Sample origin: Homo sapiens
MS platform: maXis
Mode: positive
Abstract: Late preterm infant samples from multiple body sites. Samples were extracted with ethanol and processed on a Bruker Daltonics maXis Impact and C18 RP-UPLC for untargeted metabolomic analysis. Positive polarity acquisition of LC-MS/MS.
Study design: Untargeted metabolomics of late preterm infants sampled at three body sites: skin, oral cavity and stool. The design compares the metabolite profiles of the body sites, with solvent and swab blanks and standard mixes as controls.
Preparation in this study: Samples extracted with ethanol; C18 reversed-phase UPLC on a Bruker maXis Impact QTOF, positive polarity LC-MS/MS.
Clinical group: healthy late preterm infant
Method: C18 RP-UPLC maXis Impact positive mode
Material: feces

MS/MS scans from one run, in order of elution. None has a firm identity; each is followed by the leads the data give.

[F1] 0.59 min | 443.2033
216.123  100 C10H18NO4+, 359.160  93 C19H23N2O5+ (loss of CH8O4), 150.092  47 C9H12NO+, 407.182  39 C20H27N2O7+ (loss of 2 H2O), 198.113  36 C10H16NO3+, 360.165  19, 389.168  17, 281.148  17, 233.077  14 C8H13N2O6+, 180.101  14 C10H14NO2+, 182.120  14, 425.190  13 C20H29N2O8+ (loss of H2O), 308.116  12, 260.091  12, 182.081  11 C9H12NO3+, 120.082  10 C8H10N+, 408.184  10, 361.171  9
Result: Likely formula C20H30N2O9 ([M+H]+, ion C20H31N2O9+). Likely class: Carboxylic acids and derivatives.
Chance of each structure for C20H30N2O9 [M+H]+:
- CC(C)C(NCC1(O)OCC(O)C(O)C1O)C(=O)NC(Cc1ccc(O)cc1)C(=O)O (0.18)
- CC(C)C(NCC(=O)C(O)C(O)C(O)CO)C(=O)NC(Cc1ccc(O)cc1)C(=O)O (in silico) (0.10)
- none of these (0.72)

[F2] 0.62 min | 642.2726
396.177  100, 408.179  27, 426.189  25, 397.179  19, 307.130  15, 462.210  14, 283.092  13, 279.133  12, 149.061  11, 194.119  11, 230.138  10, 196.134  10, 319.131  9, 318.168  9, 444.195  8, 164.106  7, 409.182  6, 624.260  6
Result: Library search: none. Formula candidates: C37H40NO9+ (score 0.34, explains 100%). Mass differences fit C6H12O6 to 462.210.

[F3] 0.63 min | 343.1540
163.075  100 C10H11O2+, 105.033  95 C7H5O+, 164.079  16, 110.073  8, 106.037  7, 234.128  4, 139.122  4, 183.112  3
Result: Tentatively Di(propylene glycol) dibenzoate, CC(COCC(C)OC(=O)c1ccccc1)OC(=O)c1ccccc1 (C20H22O5, [M+H]+).
Chance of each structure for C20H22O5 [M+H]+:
- Di(propylene glycol) dibenzoate, CC(COCC(C)OC(=O)c1ccccc1)OC(=O)c1ccccc1 (0.61)
- 2-(2-benzoyloxypropoxy)propyl benzoate, CC(COC(=O)c1ccccc1)OCC(C)OC(=O)c1ccccc1 (0.11)
- 3-(3-benzoyloxypropoxy)propyl benzoate, O=C(OCCCOCCCOC(=O)c1ccccc1)c1ccccc1 (0.10)
- 2-(1-benzoyloxypropan-2-yloxy)propyl benzoate, CC(COC(=O)c1ccccc1)OC(C)COC(=O)c1ccccc1 (0.09)
- none of these (0.09)

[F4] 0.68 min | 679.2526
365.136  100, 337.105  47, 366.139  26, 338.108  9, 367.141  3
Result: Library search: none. Formula candidates: C40H39O10+ (score 0.18, explains 96%).

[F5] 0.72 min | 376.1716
201.124  100 C9H17N2O3+, 86.097  57 C5H12N+, 148.061  24 C5H10NO4+, 149.060  23 C9H9O2+, 155.118  19 C8H15N2O+, 202.127  12, 184.097  10 C9H14NO3+, 130.050  10 C5H8NO3+, 229.118  8 C10H17N2O4+, 84.045  7 C4H6NO+, 183.113  7 C9H15N2O2+, 102.054  7 C4H8NO2+, 105.035  5 C7H5O+, 261.148  4, 87.103  4, 142.085  4, 74.024  3, 85.049  3
Result: [M+H]+ of C15H25N3O8; a weak lead is Asp-Leu-Glu, CC(C)CC(NC(=O)C(N)CC(=O)O)C(=O)NC(CCC(=O)O)C(=O)O or something close to it.
Chance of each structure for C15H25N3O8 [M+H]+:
- Asp-Ile-Glu, CCC(C)C(NC(=O)C(N)CC(=O)O)C(=O)NC(CCC(=O)O)C(=O)O (0.11)
- Asp-Leu-Glu, CC(C)CC(NC(=O)C(N)CC(=O)O)C(=O)NC(CCC(=O)O)C(=O)O (0.09)
- CC(C)CC(NC(=O)CC(N)C(=O)O)C(=O)NC(CCC(=O)O)C(=O)O (in silico) (0.04)
- none of these (0.76)

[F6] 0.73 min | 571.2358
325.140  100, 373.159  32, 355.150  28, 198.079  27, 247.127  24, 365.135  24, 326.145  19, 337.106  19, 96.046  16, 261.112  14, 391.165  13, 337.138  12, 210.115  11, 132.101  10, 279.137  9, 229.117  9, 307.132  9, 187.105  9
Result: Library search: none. No confident formula. Mass differences fit C12H20O10 to 247.127. Low-mass fragments fit 96.046 C5H6NO+.

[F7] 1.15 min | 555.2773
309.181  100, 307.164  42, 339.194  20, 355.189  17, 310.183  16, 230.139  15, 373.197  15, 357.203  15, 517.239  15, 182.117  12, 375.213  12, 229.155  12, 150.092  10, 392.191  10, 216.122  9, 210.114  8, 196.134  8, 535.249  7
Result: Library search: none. No confident formula. Mass differences fit C6H12O6 to 375.213.

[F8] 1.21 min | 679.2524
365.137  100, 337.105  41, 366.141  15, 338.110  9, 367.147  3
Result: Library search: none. Formula candidates: C40H39O10+ (score 0.16, explains 100%).
